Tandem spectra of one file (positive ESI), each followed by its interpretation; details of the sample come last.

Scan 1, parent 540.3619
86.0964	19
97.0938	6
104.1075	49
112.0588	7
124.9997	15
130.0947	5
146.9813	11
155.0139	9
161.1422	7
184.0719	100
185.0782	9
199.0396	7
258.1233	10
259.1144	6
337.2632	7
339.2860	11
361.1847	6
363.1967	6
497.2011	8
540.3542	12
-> [M+H]+ of C26H54NO8P; a weak lead is CCCCCCCCCCCCCCCCCC(=O)OCC(COP(=O)([O-])OCC[N+](C)(C)C)OO or something close to it. Likely class: Glycerophospholipids. A better scan would help confirm this. (p = 0.52). RT = 401 s.
Peak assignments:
  86.0964 C5H12N+
  104.1075 C5H14NO+
  124.9997 C2H6O4P+

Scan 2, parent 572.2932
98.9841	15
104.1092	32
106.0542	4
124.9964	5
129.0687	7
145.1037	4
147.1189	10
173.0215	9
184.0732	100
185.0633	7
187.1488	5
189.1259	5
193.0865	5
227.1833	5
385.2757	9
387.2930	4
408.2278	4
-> Ion formula probably C28H47NO9P+. A better scan would help confirm this. (p = 0.74). RT = 403 s.
Peak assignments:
  98.9841 H4O4P+
  173.0215 C3H10O6P+
  187.1488 C14H19+
  193.0865 C11H13O3+
  385.2757 C25H37O3+
  387.2930 C25H39O3+

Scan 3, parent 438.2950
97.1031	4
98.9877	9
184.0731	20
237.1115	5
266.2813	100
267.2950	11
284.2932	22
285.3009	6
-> Composition C21H45NO6P+; not identified further. A better scan would help confirm this. RT = 404 s

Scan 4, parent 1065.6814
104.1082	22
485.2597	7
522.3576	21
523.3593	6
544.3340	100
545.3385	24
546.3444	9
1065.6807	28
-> Composition C52H104N2NaO14P2+; not identified further. Some main peaks are unassigned, so the spectrum may be mixed. RT = 406 s

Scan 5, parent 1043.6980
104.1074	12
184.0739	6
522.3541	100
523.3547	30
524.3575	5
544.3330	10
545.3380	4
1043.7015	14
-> Composition C52H105N2O14P2+; not identified further. Some main peaks are unassigned, so the spectrum may be mixed. RT = 407 s

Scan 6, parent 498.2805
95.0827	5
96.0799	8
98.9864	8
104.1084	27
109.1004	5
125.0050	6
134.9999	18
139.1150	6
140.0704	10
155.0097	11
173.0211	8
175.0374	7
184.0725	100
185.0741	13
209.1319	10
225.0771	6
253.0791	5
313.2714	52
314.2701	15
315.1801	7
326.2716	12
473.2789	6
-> Likely formula C22H44NO9P ([M+H]+, ion C22H45NO9P+). Likely class: Glycerophospholipids. (p = 0.74). RT = 411 s.
Peak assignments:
  96.0799 C6H10N+
  104.1084 C5H14NO+
  109.1004 C8H13+
  140.0704 C7H10NO2+
  155.0097 C3H8O5P+
  173.0211 C3H10O6P+
  175.0374 C3H12O6P+
  225.0771 C11H13O5+
  314.2701 C18H36NO3+
  315.1801 C16H27O6+
  326.2716 C19H36NO3+

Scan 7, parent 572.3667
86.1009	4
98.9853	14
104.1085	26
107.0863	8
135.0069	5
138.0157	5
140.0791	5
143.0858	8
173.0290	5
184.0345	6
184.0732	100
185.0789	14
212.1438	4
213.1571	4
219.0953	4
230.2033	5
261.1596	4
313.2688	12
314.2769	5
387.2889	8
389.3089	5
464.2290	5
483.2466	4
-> Likely formula C30H54NO7P ([M+H]+, ion C30H55NO7P+). Likely class: Glycerophospholipids. (p = 0.83). RT = 412 s.
Peak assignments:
  98.9853 H4O4P+
  107.0863 C8H11+
  143.0858 C11H11+
  212.1438 C15H18N+
  387.2889 C25H39O3+

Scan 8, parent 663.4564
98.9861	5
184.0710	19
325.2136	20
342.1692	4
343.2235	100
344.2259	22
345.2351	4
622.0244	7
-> Composition C40H64NaO6+; not identified further. A better scan would help confirm this. (p = 0.94). RT = 425 s.
Peak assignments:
  325.2136 C20H30NaO2+
  343.2235 C20H32NaO3+

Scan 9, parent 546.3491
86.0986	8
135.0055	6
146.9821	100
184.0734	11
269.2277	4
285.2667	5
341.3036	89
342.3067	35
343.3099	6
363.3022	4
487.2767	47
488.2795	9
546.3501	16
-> Likely the lipid LPC 18:0 (C26H54NO7P, [M+Na]+). (p = 0.74). RT = 428 s.
Peak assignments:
  146.9821 C2H5NaO4P+
  269.2277 C20H29+
  341.3036 C21H41O3+
  487.2767 C23H45NaO7P+ (loss of C3H9N)
  546.3501 C26H54NNaO7P+ (precursor)

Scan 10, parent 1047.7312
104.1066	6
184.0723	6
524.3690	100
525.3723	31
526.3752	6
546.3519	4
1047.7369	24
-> Composition C52H109N2O14P2+; not identified further. Some main peaks are unassigned, so the spectrum may be mixed. RT = 435 s

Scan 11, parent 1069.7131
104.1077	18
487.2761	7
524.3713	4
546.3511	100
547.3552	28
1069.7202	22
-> Composition C52H108N2NaO14P2+; not identified further. Some main peaks are unassigned, so the spectrum may be mixed. RT = 435 s

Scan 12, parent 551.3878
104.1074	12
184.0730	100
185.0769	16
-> Likely the lipid LPC 20:1 (C28H56NO7P, [M+H]+). What was isolated is the M+1 isotope of that ion. (p = 0.88). RT = 442 s

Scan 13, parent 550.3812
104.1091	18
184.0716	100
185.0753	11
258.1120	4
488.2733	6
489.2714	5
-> Composition C28H57NO7P+; not identified further. A better scan would help confirm this. RT = 444 s

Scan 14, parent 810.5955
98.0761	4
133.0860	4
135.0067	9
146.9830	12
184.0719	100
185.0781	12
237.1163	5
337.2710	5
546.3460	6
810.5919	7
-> Composition C46H85NO8P+; not identified further. A better scan would help confirm this. RT = 445 s

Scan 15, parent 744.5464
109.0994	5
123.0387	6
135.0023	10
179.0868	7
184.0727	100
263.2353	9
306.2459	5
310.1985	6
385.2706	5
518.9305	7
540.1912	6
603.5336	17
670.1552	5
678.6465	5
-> Ion formula probably C41H79NO8P+. Likely class: Glycerophospholipids. (p = 0.89). RT = 467 s.
Peak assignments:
  179.0868 C14H11+
  385.2706 C18H42O6P+
  603.5336 C39H71O4+

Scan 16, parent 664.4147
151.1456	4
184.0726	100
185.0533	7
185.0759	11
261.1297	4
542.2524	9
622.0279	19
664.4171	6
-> Likely formula C33H62NO10P ([M+H]+, ion C33H63NO10P+). Likely class: Glycerophospholipids. (p = 0.84). RT = 481 s.
Peak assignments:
  261.1297 C19H17O+
  664.4171 C33H63NO10P+ (precursor)

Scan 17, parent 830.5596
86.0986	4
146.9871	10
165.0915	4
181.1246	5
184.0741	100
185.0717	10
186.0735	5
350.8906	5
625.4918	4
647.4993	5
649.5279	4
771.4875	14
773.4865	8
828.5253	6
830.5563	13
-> Tentatively the lipid PC 40:7;O (C48H82NO9P, [M+H-H2O]+). (p = 0.56). RT = 483 s.
Peak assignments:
  165.0915 C10H13O2+

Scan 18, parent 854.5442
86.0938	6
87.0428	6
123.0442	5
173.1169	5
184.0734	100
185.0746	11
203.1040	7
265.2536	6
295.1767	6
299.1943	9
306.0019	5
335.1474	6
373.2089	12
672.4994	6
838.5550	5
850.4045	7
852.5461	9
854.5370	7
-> Ion formula probably C46H81NO11P+. A better scan would help confirm this. (p = 0.64). RT = 493 s.
Peak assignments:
  123.0442 C7H7O2+
  173.1169 C9H17O3+
  265.2536 C18H33O+
  295.1767 C13H27O7+

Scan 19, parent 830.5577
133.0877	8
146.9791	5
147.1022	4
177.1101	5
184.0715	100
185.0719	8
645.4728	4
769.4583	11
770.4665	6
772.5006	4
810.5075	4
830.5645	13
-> Ion formula probably C46H82NNaO8P+. Likely class: Glycerophospholipids. A better scan would help confirm this. (p = 0.89). RT = 507 s.
Peak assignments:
  147.1022 C7H15O3+
  830.5645 C46H82NNaO8P+ (precursor)

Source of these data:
Organism: Mus musculus
Mass spectrometer: maXis 4G
Sample metadata: treatment: vehicle; extract: methanol-water (7:3); material: blood
Project: Bile acids gavage experiment
Tags: bile acids, mice
